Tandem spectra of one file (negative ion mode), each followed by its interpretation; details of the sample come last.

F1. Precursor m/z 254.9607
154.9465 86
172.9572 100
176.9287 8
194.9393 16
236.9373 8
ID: Likely inorganic or metal-containing ion. The spectrum may be mixed. RT 17.3 min. CE 30.

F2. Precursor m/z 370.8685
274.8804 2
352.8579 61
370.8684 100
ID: Likely inorganic or metal-containing ion. RT 17.3 min. CE 30.

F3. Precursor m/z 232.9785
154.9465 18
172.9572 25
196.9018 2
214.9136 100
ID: Likely inorganic or metal-containing ion. The spectrum may be mixed. RT 17.3 min. CE 30.

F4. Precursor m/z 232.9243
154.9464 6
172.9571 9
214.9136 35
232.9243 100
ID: Likely inorganic or metal-containing ion. RT 17.3 min. CE 30.

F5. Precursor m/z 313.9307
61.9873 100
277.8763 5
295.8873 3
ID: Likely inorganic or metal-containing ion. RT 17.3 min. CE 30.

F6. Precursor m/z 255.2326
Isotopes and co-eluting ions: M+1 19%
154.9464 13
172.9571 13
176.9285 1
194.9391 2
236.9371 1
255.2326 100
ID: Ion formula probably C16H31O2-. RT 17.3 min. CE 30.

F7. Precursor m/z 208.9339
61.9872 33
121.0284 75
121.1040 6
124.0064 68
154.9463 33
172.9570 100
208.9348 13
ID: Likely metal adduct ion. RT 17.3 min. CE 30.

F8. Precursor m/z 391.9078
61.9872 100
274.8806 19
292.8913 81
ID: Likely inorganic or metal-containing ion. RT 17.3 min. CE 30.

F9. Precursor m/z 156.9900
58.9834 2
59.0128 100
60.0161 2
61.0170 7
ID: Precursor loses H3PO4 to 59.0128. Formula: undetermined. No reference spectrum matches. The spectrum may be mixed. RT 17.3 min. CE 30.

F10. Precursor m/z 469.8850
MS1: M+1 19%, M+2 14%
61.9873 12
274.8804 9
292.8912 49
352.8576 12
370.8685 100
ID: Likely inorganic or metal-containing ion. RT 17.3 min. CE 30.

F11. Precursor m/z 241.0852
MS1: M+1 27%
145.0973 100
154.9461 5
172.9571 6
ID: Formula: undetermined. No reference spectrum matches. RT 17.4 min. CE 30.

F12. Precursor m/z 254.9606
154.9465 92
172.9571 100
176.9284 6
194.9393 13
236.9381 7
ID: Likely inorganic or metal-containing ion. The spectrum may be mixed. RT 17.4 min. CE 30.

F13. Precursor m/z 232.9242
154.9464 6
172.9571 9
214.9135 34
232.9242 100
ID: Likely inorganic or metal-containing ion. RT 17.4 min. CE 30.

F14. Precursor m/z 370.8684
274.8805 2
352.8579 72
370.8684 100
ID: Likely inorganic or metal-containing ion. A better scan would help confirm this. RT 17.4 min. CE 30.

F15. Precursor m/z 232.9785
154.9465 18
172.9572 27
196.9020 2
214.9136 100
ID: Likely inorganic or metal-containing ion. The spectrum may be mixed. RT 17.4 min. CE 30.

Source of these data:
Sample origin: Mus musculus
Mass spectrometer: Thermo Q Exactive HF-X Orbitrap
Sample metadata: material: Liver; genotype: hepatic Pptc7 knockout; extract: acetonitrile/methanol/water 4/4/2; method: HILIC negative mode; treatment: fasting 18 h
Data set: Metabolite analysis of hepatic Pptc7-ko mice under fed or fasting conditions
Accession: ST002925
